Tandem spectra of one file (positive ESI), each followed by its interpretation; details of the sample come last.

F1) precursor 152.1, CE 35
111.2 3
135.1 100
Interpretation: Tentative composition C6H18NO3+. Another ion of the same compound would help confirm this. tR 17.5 min.

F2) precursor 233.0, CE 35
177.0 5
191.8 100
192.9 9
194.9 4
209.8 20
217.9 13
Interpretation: Reads as inorganic or metal-containing ion. (p = 0.65). tR 14.6 min.

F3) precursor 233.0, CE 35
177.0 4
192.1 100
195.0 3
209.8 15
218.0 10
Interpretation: Reads as inorganic or metal-containing ion. This scan alone may not settle the call. (p = 0.78). tR 14.2 min.

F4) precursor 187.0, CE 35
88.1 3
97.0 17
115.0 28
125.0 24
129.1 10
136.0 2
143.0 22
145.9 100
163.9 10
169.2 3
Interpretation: Reads as inorganic or metal-containing ion. This scan alone may not settle the call. (p = 0.78). tR 20.2 min.

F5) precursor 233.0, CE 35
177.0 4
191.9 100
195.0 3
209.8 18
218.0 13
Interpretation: Reads as inorganic or metal-containing ion. (p = 0.80). tR 19.2 min.

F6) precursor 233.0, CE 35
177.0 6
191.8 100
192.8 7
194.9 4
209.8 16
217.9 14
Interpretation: Reads as inorganic or metal-containing ion. (p = 0.80). tR 16.7 min.

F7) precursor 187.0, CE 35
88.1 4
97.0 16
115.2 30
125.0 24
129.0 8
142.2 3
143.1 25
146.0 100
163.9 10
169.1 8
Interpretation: Reads as inorganic or metal-containing ion. This scan alone may not settle the call. (p = 0.78) The spectrum may be mixed. tR 17.8 min.

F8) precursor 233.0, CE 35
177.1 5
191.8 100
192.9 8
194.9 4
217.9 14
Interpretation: Reads as inorganic or metal-containing ion. (p = 0.65). tR 13.1 min.

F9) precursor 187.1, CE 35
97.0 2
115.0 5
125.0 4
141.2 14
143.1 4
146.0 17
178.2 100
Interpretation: Reads as multiply charged ion. Another ion of the same compound would help confirm this. (p = 0.90). tR 12.8 min.

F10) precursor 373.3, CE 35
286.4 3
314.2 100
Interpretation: Tentative composition C22H37N4O+. This scan alone may not settle the call. tR 17.3 min.

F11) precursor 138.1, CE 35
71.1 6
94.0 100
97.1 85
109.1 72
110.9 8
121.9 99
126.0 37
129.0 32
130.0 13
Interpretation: Tentative composition C8H12NO+. tR 12.6 min.

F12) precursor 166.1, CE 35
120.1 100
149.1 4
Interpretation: Tentative composition C9H12NO2+. This scan alone may not settle the call. tR 15.0 min.

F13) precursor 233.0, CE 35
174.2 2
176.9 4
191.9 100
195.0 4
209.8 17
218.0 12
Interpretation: Reads as inorganic or metal-containing ion. This scan alone may not settle the call. (p = 0.78). tR 17.8 min.

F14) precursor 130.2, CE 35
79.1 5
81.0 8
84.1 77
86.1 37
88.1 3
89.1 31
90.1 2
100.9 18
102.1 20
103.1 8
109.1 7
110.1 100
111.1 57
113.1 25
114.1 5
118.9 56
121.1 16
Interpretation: Tentative composition C8H20N+. tR 18.9 min.

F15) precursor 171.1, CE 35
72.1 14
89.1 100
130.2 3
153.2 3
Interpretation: Tentative composition C9H19N2O+. This scan alone may not settle the call. (p = 0.71). tR 21.0 min.

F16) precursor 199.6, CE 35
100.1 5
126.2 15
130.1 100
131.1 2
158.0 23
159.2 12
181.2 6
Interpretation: Reads as multiply charged ion. Another ion of the same compound would help confirm this. (p = 0.90). tR 17.5 min.

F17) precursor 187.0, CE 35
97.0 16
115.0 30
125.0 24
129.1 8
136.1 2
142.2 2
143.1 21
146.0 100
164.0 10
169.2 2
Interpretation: Reads as inorganic or metal-containing ion. This scan alone may not settle the call. (p = 0.78). tR 16.6 min.

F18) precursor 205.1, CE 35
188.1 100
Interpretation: The ion is C11H13N2O2+. This scan alone may not settle the call. tR 17.4 min.

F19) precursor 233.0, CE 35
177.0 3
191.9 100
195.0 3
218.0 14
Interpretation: Reads as inorganic or metal-containing ion. This scan alone may not settle the call. (p = 0.78). tR 16.1 min.

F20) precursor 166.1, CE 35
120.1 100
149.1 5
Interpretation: Tentative composition C9H12NO2+. tR 14.5 min.

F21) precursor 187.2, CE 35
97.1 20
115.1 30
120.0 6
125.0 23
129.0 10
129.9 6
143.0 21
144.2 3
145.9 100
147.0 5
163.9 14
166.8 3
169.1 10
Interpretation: Reads as multiply charged ion. Another ion of the same compound would help confirm this. (p = 0.90). tR 16.8 min.

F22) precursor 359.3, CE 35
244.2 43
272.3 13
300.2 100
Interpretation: Tentative composition C21H35N4O+. This scan alone may not settle the call. (p = 0.70). tR 16.0 min.
Candidates for C21H34N4O [M+H]+, with the chance of each: CC(=NN)C1(O)CCC2C3CCC4=CC(=NN)CCC4(C)C3CCC21C: 0.30; something else: 0.70

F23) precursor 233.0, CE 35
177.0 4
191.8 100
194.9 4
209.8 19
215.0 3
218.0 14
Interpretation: Reads as inorganic or metal-containing ion. (p = 0.80). tR 15.7 min.

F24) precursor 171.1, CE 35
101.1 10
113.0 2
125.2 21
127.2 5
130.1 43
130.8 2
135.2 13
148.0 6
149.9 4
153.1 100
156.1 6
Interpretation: Tentative composition C9H19N2O+. This scan alone may not settle the call. tR 19.9 min.

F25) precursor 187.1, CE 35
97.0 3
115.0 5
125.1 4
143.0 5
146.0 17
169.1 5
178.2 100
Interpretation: Reads as multiply charged ion. Another ion of the same compound would help confirm this. (p = 0.90). tR 12.3 min.

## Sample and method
Listed for the study as a whole: Physcomitrium patens, blank sample
Acquired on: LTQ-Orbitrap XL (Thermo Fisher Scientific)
This injection: strain: Gransden; treatment: control; organism: Physcomitrium patens; tissue: gametophore
Dataset: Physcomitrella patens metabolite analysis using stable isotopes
